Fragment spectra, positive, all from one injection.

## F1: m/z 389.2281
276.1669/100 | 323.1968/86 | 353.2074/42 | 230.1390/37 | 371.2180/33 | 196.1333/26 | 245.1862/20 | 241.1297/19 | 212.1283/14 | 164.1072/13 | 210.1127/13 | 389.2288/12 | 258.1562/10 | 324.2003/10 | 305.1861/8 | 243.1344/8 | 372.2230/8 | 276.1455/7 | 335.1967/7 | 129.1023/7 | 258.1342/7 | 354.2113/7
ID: Mass differences fit H2O to 371.2180, 2 H2O to 353.2074. Peaks explained: 371.2180 C18H31N2O6+, 353.2074 C18H29N2O5+, 323.1968 C17H27N2O4+, 245.1862 C12H25N2O3+, 230.1390 C11H20NO4+, 196.1333 C11H18NO2+. Ion C18H33N2O7+, likely [M+H]+ of C18H32N2O7; structure open. Confidence 0.91. Elutes at 1.9 min.

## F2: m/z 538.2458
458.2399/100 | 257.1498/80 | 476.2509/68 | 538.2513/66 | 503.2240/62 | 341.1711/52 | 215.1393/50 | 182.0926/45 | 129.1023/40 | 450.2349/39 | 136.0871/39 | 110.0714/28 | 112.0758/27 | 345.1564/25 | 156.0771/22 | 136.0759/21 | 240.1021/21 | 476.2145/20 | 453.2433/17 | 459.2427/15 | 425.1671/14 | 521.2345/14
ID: Small ions: 156.0771 C6H10N3O2+, 136.0871 C7H10N3+, 136.0759 C8H10NO+, 112.0758 C6H10NO+, 110.0714 C5H8N3+. Formula: undetermined. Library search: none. Elutes at 1.9 min.

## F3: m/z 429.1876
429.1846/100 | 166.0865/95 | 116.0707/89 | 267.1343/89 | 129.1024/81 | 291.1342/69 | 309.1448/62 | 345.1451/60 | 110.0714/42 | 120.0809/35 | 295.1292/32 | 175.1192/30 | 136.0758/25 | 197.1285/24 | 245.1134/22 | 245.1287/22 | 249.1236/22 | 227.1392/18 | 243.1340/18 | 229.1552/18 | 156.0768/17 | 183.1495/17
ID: Mass differences fit C6H10O5 to 267.1343, C6H12O6 to 249.1236. Small ions: 156.0768 C6H10N3O2+, 136.0758 C8H10NO+, 116.0707 C5H10NO2+, 110.0714 C5H8N3+. Candidate ion formulas, none certain: C20H25N6O5+ 0.24. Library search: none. Elutes at 2.0 min.

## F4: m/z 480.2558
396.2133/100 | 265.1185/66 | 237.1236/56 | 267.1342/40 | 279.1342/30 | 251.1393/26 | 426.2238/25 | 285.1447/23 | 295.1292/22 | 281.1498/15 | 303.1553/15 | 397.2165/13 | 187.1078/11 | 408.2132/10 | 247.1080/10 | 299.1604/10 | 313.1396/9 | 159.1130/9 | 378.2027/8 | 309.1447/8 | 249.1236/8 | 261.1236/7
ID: Mass differences fit 3 H2O to 426.2238. Small ions: 159.1130 C7H15N2O2+. Formula: undetermined. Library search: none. Elutes at 1.9 min.

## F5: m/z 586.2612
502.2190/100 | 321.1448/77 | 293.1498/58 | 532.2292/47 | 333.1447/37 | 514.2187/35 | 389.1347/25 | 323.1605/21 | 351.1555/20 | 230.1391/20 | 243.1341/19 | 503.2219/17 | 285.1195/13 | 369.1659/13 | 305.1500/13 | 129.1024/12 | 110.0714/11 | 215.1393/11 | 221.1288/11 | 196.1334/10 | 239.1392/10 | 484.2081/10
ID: Mass differences fit 3 H2O to 532.2292. Small ions: 110.0714 C5H8N3+. Formula: undetermined. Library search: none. Elutes at 1.9 min.

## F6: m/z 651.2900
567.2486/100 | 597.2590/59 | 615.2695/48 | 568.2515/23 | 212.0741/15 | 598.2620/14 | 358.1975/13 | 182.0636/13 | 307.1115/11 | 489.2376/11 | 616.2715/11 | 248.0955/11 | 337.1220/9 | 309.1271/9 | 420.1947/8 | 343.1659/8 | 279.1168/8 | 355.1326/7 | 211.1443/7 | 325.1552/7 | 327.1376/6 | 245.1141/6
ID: Mass differences fit 2 H2O to 615.2695, 3 H2O to 597.2590, C6H10O5 to 489.2376. Assigned ions: 615.2695 C27H43N4O10S+, 597.2590 C27H41N4O9S+, 358.1975 C16H28N3O6+, 248.0955 C10H18NO4S+, 212.0741 C10H14NO2S+, 182.0636 C9H12NOS+. Ion C27H47N4O12S+, likely [M+H]+ of C27H46N4O12S; structure open. Confidence 0.73. Elutes at 2.0 min.

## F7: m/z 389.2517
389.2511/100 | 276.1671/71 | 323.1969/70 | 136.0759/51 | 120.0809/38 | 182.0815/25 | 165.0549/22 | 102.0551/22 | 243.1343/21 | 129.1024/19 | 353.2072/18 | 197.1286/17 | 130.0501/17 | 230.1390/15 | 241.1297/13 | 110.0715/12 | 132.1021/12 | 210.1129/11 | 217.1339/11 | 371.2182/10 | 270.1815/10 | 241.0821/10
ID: Ion formula probably C16H33N6O5+. A better scan would help confirm this. Confidence 0.69. Elutes at 2.0 min.

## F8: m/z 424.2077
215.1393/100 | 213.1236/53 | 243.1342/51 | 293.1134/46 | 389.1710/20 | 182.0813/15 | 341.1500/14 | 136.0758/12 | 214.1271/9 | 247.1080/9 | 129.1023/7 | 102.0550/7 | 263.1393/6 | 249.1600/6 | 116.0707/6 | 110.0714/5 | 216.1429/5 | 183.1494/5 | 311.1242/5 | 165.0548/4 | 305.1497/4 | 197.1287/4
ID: Mass differences fit H2O + NH3 to 389.1710. Tentatively Ile-Tyr-Glu, CCC(C)C(N)C(=O)NC(Cc1ccc(O)cc1)C(=O)NC(CCC(=O)O)C(=O)O or a related isomer (C20H29N3O7, [M+H]+). Confidence 0.52. Elutes at 2.0 min.

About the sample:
MS platform: Q Exactive
Method: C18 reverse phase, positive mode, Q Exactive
Extract: methanol-water (1:1)
Run type: medium control
Project: Populus trees 153 microbial isolates
Accession: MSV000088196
